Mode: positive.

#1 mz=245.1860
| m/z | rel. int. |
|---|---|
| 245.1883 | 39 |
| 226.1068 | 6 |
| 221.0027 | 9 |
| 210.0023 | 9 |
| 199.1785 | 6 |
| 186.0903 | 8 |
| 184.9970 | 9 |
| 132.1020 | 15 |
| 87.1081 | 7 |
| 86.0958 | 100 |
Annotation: C12H25N2O3+; most likely C12H24N2O3 as [M+H]+. No structure assigned. Class: Carboxylic acids and derivatives. A better scan would help confirm this. Eluted at 1.6 min.
Assigned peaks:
- 86.0958 C5H12N+
- 132.1020 C6H14NO2+
- 245.1883 precursor
Ranked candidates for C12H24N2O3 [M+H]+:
- Leucylleucine, CC(C)CC(N)C(=O)NC(CC(C)C)C(=O)O (0.17)
- H-Leu-Ile-OH, CCC(C)C(NC(=O)C(N)CC(C)C)C(=O)O (0.10)
- H-Ile-Leu-OH, CCC(C)C(N)C(=O)NC(CC(C)C)C(=O)O (0.05)
- not listed (0.68)

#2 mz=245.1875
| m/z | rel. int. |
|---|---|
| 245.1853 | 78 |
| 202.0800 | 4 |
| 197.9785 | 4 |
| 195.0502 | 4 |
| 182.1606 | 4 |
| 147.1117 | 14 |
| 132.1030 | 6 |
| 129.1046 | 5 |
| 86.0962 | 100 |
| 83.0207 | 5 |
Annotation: C12H25N2O3+; most likely C12H24N2O3 as [M+H]+. No structure assigned. Class: Carboxylic acids and derivatives. A better scan would help confirm this. Eluted at 1.6 min.
Assigned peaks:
- 86.0962 C5H12N+
- 147.1117 C6H15N2O2+
- 245.1853 precursor
Ranked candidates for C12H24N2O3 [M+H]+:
- Leucylleucine, CC(C)CC(N)C(=O)NC(CC(C)C)C(=O)O (0.14)
- H-Leu-Ile-OH, CCC(C)C(NC(=O)C(N)CC(C)C)C(=O)O (0.05)
- H-Ile-Leu-OH, CCC(C)C(N)C(=O)NC(CC(C)C)C(=O)O (0.03)
- not listed (0.78)

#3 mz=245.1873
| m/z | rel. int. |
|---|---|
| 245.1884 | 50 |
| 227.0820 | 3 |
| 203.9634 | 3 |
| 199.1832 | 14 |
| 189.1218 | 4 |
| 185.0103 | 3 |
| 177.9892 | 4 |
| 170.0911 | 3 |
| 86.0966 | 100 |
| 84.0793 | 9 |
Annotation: By mass alone: 86.0966 C5H12N+. Commonly read as 86.0966 (leucine or isoleucine immonium), though other structures fit. Candidate ion formulas, none certain: C12H25N2O3+, score 0.57. Top candidate: [M+H]+ of C12H24N2O3. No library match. Eluted at 1.7 min.

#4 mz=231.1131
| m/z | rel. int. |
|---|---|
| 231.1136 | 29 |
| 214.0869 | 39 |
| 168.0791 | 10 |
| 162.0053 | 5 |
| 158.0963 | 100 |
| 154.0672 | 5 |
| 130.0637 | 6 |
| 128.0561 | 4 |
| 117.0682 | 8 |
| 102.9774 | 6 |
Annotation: [M+H]+ of C13H14N2O2, probably Tetrahydroharman-3-carboxylic acid, CC1NC(C(=O)O)Cc2c1[nH]c1ccccc21. Class: Harmala alkaloids. Eluted at 1.7 min.
Assigned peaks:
- 158.0963 C11H12N+
- 214.0869 C13H12NO2+
- 231.1136 precursor
Ranked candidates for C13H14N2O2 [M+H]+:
- Tetrahydroharman-3-carboxylic acid, CC1NC(C(=O)O)Cc2c1[nH]c1ccccc21 (0.71)
- not listed (0.29)

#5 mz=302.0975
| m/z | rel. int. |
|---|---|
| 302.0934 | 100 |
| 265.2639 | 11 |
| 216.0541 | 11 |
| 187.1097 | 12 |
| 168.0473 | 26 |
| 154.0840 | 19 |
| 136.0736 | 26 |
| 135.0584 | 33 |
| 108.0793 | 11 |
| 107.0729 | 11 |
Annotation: Ion formula probably C15H16N3O2S+. A better scan would help confirm this. Eluted at 1.8 min.

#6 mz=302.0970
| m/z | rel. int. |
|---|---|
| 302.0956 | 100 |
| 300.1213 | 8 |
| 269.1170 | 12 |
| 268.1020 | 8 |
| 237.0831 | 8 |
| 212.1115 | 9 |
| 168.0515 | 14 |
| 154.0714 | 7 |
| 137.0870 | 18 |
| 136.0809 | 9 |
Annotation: Ion formula C15H16N3O2S+; adduct and structure open. A better scan would help confirm this. Eluted at 1.8 min.

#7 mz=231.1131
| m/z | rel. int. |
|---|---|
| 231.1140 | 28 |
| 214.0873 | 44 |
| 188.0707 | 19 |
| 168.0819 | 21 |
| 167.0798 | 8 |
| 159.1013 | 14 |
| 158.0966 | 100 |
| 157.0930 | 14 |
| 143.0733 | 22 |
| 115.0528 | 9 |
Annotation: [M+H]+ of C13H14N2O2; best candidate, uncertain: Tetrahydroharman-3-carboxylic acid, CC1NC(C(=O)O)Cc2c1[nH]c1ccccc21. Class: Harmala alkaloids. A better scan would help confirm this. Eluted at 1.8 min.
Assigned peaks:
- 143.0733 C10H9N+•
- 158.0966 C11H12N+
- 188.0707 C11H10NO2+
- 214.0873 C13H12NO2+
- 231.1140 precursor
Ranked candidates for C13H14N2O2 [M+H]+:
- Tetrahydroharman-3-carboxylic acid, CC1NC(C(=O)O)Cc2c1[nH]c1ccccc21 (0.70)
- not listed (0.30)

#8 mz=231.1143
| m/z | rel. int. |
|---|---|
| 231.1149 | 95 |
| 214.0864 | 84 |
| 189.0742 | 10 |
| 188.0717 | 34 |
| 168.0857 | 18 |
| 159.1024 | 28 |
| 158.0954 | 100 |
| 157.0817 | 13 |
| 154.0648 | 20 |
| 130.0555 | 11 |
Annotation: Mass differences fit NH3 to 214.0864. Candidate ion formulas, none certain: C13H15N2O2+, score 0.69. Top candidate: [M+H]+ of C13H14N2O2. Under C13H15N2O2+: peaks explained: 214.0864 C13H12NO2+, 188.0717 C11H10NO2+, 158.0954 C11H12N+, 154.0648 C11H8N+. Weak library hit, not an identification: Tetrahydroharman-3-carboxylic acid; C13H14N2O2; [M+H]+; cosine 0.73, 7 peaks. Eluted at 1.8 min.

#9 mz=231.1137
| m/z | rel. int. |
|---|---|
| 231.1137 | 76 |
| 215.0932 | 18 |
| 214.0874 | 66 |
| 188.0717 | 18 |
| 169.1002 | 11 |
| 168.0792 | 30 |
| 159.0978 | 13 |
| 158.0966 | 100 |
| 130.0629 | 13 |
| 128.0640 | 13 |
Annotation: [M+H]+ of C13H14N2O2, probably Tetrahydroharman-3-carboxylic acid, CC1NC(C(=O)O)Cc2c1[nH]c1ccccc21. Class: Harmala alkaloids. Eluted at 1.8 min.
Assigned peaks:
- 158.0966 C11H12N+
- 188.0717 C11H10NO2+
- 214.0874 C13H12NO2+
- 231.1137 precursor
Ranked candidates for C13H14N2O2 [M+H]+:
- Tetrahydroharman-3-carboxylic acid, CC1NC(C(=O)O)Cc2c1[nH]c1ccccc21 (0.78)
- not listed (0.22)

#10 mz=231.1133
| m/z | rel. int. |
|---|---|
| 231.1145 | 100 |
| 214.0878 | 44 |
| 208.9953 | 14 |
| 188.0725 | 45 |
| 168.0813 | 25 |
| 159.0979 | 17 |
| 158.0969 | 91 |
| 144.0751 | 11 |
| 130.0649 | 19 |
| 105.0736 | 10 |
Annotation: By mass alone: 158.0969 C11H12N+, 130.0649 C9H8N+. Commonly read as 130.0649 (indole methylene), though other structures fit. No confident formula. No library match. Eluted at 1.8 min.

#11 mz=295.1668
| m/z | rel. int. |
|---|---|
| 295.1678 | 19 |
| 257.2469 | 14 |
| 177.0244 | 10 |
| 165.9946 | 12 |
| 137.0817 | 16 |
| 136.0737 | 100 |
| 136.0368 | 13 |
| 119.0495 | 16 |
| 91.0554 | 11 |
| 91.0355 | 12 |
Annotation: [M+H]+ of C15H22N2O4; a weak lead is H-Tyr-Leu-OH, CC(C)CC(NC(=O)C(N)Cc1ccc(O)cc1)C(=O)O or something close to it. Class: Carboxylic acids and derivatives. A better scan would help confirm this. Eluted at 1.9 min.
Assigned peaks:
- 119.0495 C8H7O+
- 137.0817 C5H13O4+
- 295.1678 precursor

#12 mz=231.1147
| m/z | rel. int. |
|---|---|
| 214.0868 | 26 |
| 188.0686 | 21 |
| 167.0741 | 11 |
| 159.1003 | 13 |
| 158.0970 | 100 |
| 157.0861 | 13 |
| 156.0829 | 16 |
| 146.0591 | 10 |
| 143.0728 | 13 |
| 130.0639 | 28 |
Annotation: [M+H]+ of C13H14N2O2, probably Tetrahydroharman-3-carboxylic acid, CC1NC(C(=O)O)Cc2c1[nH]c1ccccc21. A better scan would help confirm this. Eluted at 2.2 min.
Assigned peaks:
- 130.0639 C9H8N+ indolylmethyl (quinolinium)
- 143.0728 C10H9N+•
- 146.0591 C9H8NO+
- 158.0970 C11H12N+
- 214.0868 C13H12NO2+
Ranked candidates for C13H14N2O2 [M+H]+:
- Tetrahydroharman-3-carboxylic acid, CC1NC(C(=O)O)Cc2c1[nH]c1ccccc21 (0.71)
- not listed (0.29)

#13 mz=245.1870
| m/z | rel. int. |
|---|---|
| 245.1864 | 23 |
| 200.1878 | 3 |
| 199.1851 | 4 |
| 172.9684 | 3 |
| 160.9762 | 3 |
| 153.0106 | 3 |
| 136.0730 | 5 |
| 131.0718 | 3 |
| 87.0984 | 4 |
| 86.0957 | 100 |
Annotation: [M+H]+ of C12H24N2O3; a weak lead is H-Leu-Ile-OH, CCC(C)C(NC(=O)C(N)CC(C)C)C(=O)O or something close to it. Class: Carboxylic acids and derivatives. Eluted at 2.2 min.
Assigned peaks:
- 86.0957 C5H12N+
- 245.1864 precursor
Ranked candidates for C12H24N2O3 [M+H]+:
- Isoleucylisoleucine, CCC(C)C(N)C(=O)NC(C(=O)O)C(C)CC (0.06)
- Leucylleucine, CC(C)CC(N)C(=O)NC(CC(C)C)C(=O)O (0.05)
- H-Leu-Ile-OH, CCC(C)C(NC(=O)C(N)CC(C)C)C(=O)O (0.05)
- H-Ile-Leu-OH, CCC(C)C(N)C(=O)NC(CC(C)C)C(=O)O (0.04)
- not listed (0.80)

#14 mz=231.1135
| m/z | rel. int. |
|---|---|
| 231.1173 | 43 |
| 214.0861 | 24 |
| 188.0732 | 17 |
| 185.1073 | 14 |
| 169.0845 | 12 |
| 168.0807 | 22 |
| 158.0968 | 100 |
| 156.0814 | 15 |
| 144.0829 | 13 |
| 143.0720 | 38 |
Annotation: [M+H]+ of C13H14N2O2, probably Tetrahydroharman-3-carboxylic acid, CC1NC(C(=O)O)Cc2c1[nH]c1ccccc21. Class: Harmala alkaloids. Eluted at 2.2 min.
Assigned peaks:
- 143.0720 C10H9N+•
- 156.0814 C11H10N+
- 158.0968 C11H12N+
- 168.0807 C12H10N+
- 185.1073 C12H13N2+
- 214.0861 C13H12NO2+
Ranked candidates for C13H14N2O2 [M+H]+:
- Tetrahydroharman-3-carboxylic acid, CC1NC(C(=O)O)Cc2c1[nH]c1ccccc21 (0.83)
- not listed (0.17)

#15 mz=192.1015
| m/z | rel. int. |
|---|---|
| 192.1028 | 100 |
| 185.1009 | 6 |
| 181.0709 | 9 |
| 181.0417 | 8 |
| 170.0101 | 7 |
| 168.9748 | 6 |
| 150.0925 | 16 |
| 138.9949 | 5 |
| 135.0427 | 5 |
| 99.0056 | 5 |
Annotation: Ion formula probably C11H14NO2+. A better scan would help confirm this. Eluted at 2.2 min.

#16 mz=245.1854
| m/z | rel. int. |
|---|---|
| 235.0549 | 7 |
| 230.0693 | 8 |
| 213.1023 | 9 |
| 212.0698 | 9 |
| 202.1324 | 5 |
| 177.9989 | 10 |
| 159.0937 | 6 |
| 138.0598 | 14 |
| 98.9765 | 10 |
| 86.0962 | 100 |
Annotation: Ion formula probably C12H25N2O3+. Class: Carboxylic acids and derivatives. Eluted at 2.3 min.
Assigned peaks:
- 86.0962 C5H12N+
Ranked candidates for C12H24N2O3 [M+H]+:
- Leucylleucine, CC(C)CC(N)C(=O)NC(CC(C)C)C(=O)O (0.29)
- not listed (0.71)

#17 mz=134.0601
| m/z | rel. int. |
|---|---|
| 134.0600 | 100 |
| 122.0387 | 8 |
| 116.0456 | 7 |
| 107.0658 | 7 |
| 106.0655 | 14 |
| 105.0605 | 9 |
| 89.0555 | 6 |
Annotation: C8H8NO+; most likely C8H7NO as [M+H]+. No structure assigned. Eluted at 2.4 min.

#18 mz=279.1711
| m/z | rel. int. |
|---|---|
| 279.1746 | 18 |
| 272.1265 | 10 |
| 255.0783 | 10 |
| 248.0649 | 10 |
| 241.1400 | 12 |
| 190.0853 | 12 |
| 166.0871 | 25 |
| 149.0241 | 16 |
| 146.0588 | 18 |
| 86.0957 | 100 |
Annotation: C15H23N2O3+; most likely C15H22N2O3 as [M+H]+. No structure assigned. Class: Carboxylic acids and derivatives. Eluted at 2.4 min.
Assigned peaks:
- 86.0957 C5H12N+
- 146.0588 C9H8NO+
- 149.0241 C8H5O3+
- 166.0871 C9H12NO2+
- 190.0853 C11H12NO2+
Ranked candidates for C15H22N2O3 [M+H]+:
- H-Ile-Phe, CCC(C)C(N)C(=O)NC(Cc1ccccc1)C(=O)O (0.10)
- not listed (0.90)

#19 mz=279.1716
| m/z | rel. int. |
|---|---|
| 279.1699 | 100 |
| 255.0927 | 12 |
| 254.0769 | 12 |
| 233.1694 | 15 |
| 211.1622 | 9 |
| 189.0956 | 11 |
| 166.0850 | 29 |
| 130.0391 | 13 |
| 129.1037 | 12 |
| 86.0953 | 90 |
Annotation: C15H23N2O3+; most likely C15H22N2O3 as [M+H]+. No structure assigned. Eluted at 2.4 min.
Assigned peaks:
- 86.0953 C5H12N+
- 166.0850 C9H12NO2+
- 279.1699 precursor

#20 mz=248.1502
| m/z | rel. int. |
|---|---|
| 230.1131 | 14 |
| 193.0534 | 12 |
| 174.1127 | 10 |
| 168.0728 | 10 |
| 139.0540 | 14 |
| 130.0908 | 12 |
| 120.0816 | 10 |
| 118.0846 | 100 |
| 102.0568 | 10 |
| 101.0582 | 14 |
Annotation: Ion formula C11H22NO5+; adduct and structure open. A better scan would help confirm this. Eluted at 2.4 min.

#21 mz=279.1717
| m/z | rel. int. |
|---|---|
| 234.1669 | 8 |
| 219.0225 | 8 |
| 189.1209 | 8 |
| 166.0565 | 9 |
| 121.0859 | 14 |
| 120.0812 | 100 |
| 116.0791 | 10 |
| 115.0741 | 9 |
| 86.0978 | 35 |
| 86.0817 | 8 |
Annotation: C15H23N2O3+; most likely C15H22N2O3 as [M+H]+. No structure assigned. Class: Carboxylic acids and derivatives. A better scan would help confirm this. Eluted at 2.5 min.
Assigned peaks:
- 115.0741 C6H11O2+
- 120.0812 C8H10N+
Ranked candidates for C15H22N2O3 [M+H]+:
- H-Leu-Phe-OH, CC(C)CC(N)C(=O)NC(Cc1ccccc1)C(=O)O (0.08)
- H-Ile-Phe, CCC(C)C(N)C(=O)NC(Cc1ccccc1)C(=O)O (0.07)
- 2-(2-aminohexanoylamino)-3-phenylpropanoic acid, CCCCC(N)C(=O)NC(Cc1ccccc1)C(=O)O (0.05)
- not listed (0.80)

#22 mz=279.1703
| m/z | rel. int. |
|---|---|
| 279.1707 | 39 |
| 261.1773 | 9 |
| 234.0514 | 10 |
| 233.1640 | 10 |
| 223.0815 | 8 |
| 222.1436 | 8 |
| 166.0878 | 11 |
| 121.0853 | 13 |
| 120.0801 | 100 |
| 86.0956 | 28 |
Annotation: C15H23N2O3+; most likely C15H22N2O3 as [M+H]+. No structure assigned. Class: Carboxylic acids and derivatives. A better scan would help confirm this. Eluted at 2.5 min.
Assigned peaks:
- 86.0956 C5H12N+
- 120.0801 C8H10N+
- 233.1640 C14H21N2O+
- 279.1707 precursor
Ranked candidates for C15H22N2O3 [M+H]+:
- H-Leu-Phe-OH, CC(C)CC(N)C(=O)NC(Cc1ccccc1)C(=O)O (0.08)
- H-Ile-Phe, CCC(C)C(N)C(=O)NC(Cc1ccccc1)C(=O)O (0.07)
- 2-(2-aminohexanoylamino)-3-phenylpropanoic acid, CCCCC(N)C(=O)NC(Cc1ccccc1)C(=O)O (0.05)
- not listed (0.80)

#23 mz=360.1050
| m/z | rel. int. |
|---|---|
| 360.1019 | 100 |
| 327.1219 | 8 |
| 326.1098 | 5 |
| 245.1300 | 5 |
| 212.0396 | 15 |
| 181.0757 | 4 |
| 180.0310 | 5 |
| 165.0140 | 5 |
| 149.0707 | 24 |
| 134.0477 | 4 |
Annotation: No confident formula. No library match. Eluted at 2.5 min.

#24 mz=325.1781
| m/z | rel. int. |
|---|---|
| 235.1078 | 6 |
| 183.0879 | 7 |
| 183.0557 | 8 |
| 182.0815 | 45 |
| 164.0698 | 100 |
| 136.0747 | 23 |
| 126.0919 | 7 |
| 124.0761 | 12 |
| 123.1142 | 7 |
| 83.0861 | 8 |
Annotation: Ion formula probably C16H25N2O5+. A better scan would help confirm this. Eluted at 2.5 min.
Assigned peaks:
- 83.0861 C6H11+
- 124.0761 C7H10NO+
- 126.0919 C7H12NO+
- 136.0747 C8H10NO+
- 164.0698 C9H10NO2+
- 182.0815 C9H12NO3+
- 235.1078 C12H15N2O3+

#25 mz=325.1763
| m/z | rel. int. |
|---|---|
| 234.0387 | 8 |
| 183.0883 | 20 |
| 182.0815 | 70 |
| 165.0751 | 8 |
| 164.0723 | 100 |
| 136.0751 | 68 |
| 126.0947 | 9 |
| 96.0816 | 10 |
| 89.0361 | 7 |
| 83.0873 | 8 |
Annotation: C16H25N2O5+; most likely C16H24N2O5 as [M+H]+. No structure assigned. A better scan would help confirm this. Eluted at 2.5 min.
Assigned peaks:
- 96.0816 C6H10N+
- 136.0751 C8H10NO+
- 182.0815 C9H12NO3+
- 183.0883 C9H13NO3+•

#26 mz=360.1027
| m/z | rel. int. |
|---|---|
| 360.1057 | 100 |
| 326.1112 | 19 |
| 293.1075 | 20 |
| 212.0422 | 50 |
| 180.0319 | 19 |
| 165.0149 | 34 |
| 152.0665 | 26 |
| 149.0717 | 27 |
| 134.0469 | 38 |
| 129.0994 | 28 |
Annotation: No confident formula. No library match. Eluted at 2.5 min.

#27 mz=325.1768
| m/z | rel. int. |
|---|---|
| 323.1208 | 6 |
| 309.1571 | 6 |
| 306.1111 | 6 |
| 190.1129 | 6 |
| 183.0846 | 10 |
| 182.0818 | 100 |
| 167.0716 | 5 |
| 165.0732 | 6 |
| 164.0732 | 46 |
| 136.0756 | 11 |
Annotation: Ion formula probably C16H25N2O5+. A better scan would help confirm this. Eluted at 2.5 min.
Assigned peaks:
- 136.0756 C8H10NO+
- 182.0818 C9H12NO3+

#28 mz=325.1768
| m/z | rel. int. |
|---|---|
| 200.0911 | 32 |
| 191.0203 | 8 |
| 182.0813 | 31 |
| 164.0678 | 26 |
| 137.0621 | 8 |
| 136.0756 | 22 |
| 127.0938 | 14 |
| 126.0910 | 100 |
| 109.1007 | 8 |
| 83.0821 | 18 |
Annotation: Ion formula probably C16H25N2O5+. Eluted at 2.6 min.
Assigned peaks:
- 109.1007 C8H13+
- 126.0910 C7H12NO+
- 136.0756 C8H10NO+
- 182.0813 C9H12NO3+
- 200.0911 C9H14NO4+

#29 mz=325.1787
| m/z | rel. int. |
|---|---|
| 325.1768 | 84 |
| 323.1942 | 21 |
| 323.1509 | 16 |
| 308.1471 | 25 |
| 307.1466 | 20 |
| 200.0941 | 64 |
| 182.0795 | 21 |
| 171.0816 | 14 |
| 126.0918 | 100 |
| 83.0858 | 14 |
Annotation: By mass alone: 126.0918 C7H12NO+, 83.0858 C6H11+. No confident formula. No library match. Eluted at 2.6 min.

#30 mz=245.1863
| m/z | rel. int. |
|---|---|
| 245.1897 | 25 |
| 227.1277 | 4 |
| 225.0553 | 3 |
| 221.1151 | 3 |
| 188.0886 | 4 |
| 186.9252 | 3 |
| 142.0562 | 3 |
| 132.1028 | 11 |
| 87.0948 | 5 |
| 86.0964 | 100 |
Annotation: C12H25N2O3+; most likely C12H24N2O3 as [M+H]+. No structure assigned. Class: Carboxylic acids and derivatives. A better scan would help confirm this. Eluted at 2.6 min.
Assigned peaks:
- 86.0964 C5H12N+
- 132.1028 C6H14NO2+
Ranked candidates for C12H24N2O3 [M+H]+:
- Leucylleucine, CC(C)CC(N)C(=O)NC(CC(C)C)C(=O)O (0.10)
- H-Leu-Ile-OH, CCC(C)C(NC(=O)C(N)CC(C)C)C(=O)O (0.07)
- H-Ile-Leu-OH, CCC(C)C(N)C(=O)NC(CC(C)C)C(=O)O (0.04)
- not listed (0.79)

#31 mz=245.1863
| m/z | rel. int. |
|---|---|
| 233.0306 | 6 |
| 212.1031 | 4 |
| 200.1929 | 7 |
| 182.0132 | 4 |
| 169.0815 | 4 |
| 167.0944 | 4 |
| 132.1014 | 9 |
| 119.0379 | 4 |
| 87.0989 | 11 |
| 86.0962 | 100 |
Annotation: C12H25N2O3+; most likely C12H24N2O3 as [M+H]+. No structure assigned. Class: Carboxylic acids and derivatives. A better scan would help confirm this. Eluted at 2.6 min.
Assigned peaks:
- 86.0962 C5H12N+
- 132.1014 C6H14NO2+
Ranked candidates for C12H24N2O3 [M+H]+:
- Leucylleucine, CC(C)CC(N)C(=O)NC(CC(C)C)C(=O)O (0.25)
- H-Leu-Ile-OH, CCC(C)C(NC(=O)C(N)CC(C)C)C(=O)O (0.10)
- H-Ile-Leu-OH, CCC(C)C(N)C(=O)NC(CC(C)C)C(=O)O (0.04)
- Isoleucylisoleucine, CCC(C)C(N)C(=O)NC(C(=O)O)C(C)CC (0.03)
- not listed (0.58)

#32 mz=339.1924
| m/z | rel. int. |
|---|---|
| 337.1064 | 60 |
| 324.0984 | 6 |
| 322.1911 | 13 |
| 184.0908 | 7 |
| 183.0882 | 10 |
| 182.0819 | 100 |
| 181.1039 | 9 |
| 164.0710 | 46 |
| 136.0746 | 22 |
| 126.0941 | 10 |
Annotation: Ion formula probably C17H27N2O5+. A better scan would help confirm this. Eluted at 2.7 min.
Assigned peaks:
- 136.0746 C8H10NO+
- 164.0710 C9H10NO2+
- 182.0819 C9H12NO3+

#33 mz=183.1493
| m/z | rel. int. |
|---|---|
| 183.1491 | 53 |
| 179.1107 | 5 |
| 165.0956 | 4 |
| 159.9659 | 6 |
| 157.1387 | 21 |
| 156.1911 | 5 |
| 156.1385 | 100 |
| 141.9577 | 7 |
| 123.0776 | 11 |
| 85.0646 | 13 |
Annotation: C10H19N2O+; most likely C10H18N2O as [M+H]+. No structure assigned. A better scan would help confirm this. Eluted at 2.8 min.
Assigned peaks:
- 85.0646 C5H9O+
- 156.1385 C9H18NO+
- 183.1491 precursor

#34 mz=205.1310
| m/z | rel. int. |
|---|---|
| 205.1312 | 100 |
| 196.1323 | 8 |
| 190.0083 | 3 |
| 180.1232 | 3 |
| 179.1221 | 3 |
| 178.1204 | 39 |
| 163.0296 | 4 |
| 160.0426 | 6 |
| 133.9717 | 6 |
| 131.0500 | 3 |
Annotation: Ion formula C10H18N2NaO+; adduct and structure open. A better scan would help confirm this. Eluted at 2.8 min.
Assigned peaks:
- 178.1204 C9H17NNaO+
- 205.1312 precursor
